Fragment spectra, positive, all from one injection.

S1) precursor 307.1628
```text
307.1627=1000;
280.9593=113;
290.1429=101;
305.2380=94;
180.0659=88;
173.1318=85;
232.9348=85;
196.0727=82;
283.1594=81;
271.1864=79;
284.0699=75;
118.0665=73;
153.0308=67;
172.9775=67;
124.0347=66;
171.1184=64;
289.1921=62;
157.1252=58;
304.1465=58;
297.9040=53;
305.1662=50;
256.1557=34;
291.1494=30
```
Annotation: The ion is C14H24N2NaO4+. This ion alone may not settle the call. Elutes at 220 s.

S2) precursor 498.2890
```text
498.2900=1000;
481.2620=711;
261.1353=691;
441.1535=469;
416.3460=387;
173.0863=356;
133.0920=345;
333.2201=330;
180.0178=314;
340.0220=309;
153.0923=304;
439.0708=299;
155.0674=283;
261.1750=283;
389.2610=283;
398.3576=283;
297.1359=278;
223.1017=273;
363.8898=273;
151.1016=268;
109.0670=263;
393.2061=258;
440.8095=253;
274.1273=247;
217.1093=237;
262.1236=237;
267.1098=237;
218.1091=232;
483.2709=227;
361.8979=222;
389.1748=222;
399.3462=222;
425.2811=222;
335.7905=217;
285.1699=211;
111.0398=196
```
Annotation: The ion is C22H44NO11+. This scan alone may not settle the call. Some main peaks are unassigned, so the spectrum may be mixed. Elutes at 222 s.

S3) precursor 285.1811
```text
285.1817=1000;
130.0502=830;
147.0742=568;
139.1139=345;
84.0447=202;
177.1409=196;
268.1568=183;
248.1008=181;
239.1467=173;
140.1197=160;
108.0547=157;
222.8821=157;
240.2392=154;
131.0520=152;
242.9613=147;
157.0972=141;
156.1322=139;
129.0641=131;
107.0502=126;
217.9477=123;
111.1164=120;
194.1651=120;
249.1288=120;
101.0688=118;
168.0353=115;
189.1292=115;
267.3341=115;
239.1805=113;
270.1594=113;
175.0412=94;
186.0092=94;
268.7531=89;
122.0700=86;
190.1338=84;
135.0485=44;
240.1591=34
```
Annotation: Likely formula C14H24N2O4 ([M+H]+, ion C14H25N2O4+). Elutes at 223 s.

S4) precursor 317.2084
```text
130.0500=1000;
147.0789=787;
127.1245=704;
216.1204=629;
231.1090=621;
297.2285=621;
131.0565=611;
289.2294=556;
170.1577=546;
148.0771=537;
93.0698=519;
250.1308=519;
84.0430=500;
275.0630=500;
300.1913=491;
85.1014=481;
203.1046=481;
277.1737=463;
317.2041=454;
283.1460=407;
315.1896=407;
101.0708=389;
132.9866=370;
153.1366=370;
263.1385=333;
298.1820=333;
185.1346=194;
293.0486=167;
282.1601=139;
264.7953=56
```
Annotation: Ion formula probably C15H29N2O5+. This scan alone may not settle the call. Elutes at 225 s.

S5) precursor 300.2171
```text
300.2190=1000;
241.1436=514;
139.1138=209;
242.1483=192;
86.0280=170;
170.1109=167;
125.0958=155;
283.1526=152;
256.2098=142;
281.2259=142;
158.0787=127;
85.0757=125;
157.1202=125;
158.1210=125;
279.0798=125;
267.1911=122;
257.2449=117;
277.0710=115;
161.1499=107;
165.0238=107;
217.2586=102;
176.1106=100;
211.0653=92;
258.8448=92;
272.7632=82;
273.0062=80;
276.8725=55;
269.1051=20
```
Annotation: Ion formula probably C16H30NO4+. This scan alone may not settle the call. Elutes at 233 s.

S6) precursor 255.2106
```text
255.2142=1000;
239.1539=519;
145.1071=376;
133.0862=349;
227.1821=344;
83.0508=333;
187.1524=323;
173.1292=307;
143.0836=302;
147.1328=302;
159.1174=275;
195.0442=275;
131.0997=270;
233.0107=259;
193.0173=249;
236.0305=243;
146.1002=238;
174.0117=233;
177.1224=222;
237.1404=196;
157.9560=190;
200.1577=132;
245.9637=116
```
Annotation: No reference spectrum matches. No formula scored well. By mass alone: 159.1174 C12H15+. Elutes at 233 s.

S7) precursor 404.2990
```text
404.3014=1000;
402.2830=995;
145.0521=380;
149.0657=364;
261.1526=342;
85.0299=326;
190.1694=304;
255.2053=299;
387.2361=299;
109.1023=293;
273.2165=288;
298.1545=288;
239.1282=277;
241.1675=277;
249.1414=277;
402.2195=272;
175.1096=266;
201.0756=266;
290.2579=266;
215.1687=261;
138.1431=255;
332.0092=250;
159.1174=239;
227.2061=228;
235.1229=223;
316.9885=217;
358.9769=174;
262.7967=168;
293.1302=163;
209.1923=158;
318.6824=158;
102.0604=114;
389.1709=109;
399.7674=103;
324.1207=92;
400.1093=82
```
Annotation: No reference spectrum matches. No formula scored well. By mass alone: 159.1174 C12H15+, 109.1023 C8H13+. Elutes at 234 s.

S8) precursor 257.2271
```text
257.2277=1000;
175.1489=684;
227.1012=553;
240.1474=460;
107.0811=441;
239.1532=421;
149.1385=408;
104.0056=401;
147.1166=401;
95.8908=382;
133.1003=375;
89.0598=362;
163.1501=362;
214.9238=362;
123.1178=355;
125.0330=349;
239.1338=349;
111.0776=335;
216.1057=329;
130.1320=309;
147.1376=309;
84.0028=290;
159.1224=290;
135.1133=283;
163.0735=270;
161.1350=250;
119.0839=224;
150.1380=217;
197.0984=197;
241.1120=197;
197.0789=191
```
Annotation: Ion formula probably C19H29+. Some main peaks are unassigned, so the spectrum may be mixed. Elutes at 243 s.

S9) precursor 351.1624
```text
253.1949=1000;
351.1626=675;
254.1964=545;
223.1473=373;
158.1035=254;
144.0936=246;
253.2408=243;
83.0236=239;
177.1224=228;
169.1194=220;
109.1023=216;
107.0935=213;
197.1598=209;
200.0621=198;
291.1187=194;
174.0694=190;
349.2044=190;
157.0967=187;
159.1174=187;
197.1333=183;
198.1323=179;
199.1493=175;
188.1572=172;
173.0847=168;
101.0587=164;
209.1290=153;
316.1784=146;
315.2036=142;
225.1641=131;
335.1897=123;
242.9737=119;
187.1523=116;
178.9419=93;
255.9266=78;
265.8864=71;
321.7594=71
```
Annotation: Ion formula probably C19H27O4S+. This scan alone may not settle the call. Elutes at 247 s.

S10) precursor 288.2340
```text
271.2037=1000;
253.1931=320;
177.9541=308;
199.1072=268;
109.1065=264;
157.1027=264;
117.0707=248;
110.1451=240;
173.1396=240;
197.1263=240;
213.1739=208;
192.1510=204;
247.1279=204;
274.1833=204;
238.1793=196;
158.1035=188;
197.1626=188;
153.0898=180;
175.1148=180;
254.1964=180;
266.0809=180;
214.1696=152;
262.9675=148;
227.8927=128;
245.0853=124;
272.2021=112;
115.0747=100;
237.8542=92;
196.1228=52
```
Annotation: Ion formula probably C19H30NO+. Some main peaks are unassigned, so the spectrum may be mixed. Elutes at 247 s.

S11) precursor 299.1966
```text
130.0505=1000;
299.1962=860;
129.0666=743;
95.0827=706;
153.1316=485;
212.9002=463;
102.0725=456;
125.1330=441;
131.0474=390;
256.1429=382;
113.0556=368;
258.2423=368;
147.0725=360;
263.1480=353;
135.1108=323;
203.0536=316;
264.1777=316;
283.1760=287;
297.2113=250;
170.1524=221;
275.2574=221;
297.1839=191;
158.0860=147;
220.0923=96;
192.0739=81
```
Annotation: The ion is C15H27N2O4+. This scan alone may not settle the call. Elutes at 248 s.

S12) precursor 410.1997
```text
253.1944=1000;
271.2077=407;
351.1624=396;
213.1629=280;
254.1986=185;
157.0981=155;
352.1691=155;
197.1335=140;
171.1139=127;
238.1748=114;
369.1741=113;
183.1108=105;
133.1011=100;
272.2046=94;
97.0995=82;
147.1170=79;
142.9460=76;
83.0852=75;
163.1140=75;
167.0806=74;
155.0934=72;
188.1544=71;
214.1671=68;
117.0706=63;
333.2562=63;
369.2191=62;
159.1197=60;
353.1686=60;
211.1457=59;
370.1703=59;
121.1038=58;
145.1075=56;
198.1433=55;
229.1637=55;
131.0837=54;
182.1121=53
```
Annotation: Ion formula probably C21H32NO5S+. Likely class: Steroids and steroid derivatives. Confidence 0.63. Elutes at 249 s.
Assigned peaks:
83.0852: C6H11+
117.0706: C9H9+
133.1011: C10H13+
147.1170: C11H15+
159.1197: C9H19S+
163.1140: C8H19OS+
197.1335: C15H17+
213.1629: C16H21+
229.1637: C13H25OS+
253.1944: C19H25+
351.1624: C19H27O4S+
369.1741: C19H29O5S+
370.1703: C18H28NO5S+

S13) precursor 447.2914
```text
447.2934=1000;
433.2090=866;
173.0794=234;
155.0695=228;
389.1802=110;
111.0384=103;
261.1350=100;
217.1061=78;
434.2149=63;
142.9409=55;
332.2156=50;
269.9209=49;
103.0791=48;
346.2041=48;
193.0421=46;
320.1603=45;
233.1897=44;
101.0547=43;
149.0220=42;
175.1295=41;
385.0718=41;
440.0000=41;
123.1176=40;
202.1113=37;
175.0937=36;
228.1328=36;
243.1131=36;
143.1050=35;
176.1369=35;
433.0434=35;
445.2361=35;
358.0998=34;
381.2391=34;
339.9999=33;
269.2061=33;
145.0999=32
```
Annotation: Ion formula probably C21H44NaO8+. This ion alone may not settle the call. Elutes at 250 s.

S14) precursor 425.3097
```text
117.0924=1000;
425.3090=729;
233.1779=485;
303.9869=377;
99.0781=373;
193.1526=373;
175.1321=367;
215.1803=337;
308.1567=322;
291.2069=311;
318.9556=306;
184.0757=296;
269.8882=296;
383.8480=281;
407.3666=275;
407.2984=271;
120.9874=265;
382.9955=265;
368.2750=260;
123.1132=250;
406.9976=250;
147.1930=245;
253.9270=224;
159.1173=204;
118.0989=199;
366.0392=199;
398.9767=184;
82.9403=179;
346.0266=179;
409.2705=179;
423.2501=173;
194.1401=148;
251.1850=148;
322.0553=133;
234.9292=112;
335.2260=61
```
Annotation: Likely PPG (7), CC(O)COC(C)COC(C)COC(C)COC(C)COC(C)COC(C)CO (C21H44O8, [M+H]+). Some main peaks are unassigned, so the spectrum may be mixed. Elutes at 250 s.

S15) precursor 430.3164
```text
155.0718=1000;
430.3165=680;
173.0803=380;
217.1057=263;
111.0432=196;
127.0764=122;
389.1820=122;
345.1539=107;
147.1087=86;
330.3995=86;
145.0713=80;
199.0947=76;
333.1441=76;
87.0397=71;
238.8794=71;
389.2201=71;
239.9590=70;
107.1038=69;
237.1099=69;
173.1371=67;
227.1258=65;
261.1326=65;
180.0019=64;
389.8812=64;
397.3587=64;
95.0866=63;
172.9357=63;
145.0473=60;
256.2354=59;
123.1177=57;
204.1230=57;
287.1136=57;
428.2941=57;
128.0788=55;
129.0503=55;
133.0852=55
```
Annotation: Ion formula probably C23H44NO6+. Confidence 0.60. Elutes at 253 s.
Assigned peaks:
95.0866: C7H11+
111.0432: C6H7O2+
123.1177: C9H15+
127.0764: C7H11O2+
173.0803: C8H13O4+
199.0947: C10H15O4+
204.1230: C9H18NO4+
217.1057: C10H17O5+
227.1258: C12H19O4+
261.1326: C12H21O6+
430.3165: C23H44NO6+ precursor

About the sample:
Organism or sample type: Homo sapiens
Acquired on: maXis
Run details: time: week 6; material: skin swab, Armpit; method: C18 positive ESI, maXis Q-TOF; clinical group: healthy; treatment: common beauty products applied
Title: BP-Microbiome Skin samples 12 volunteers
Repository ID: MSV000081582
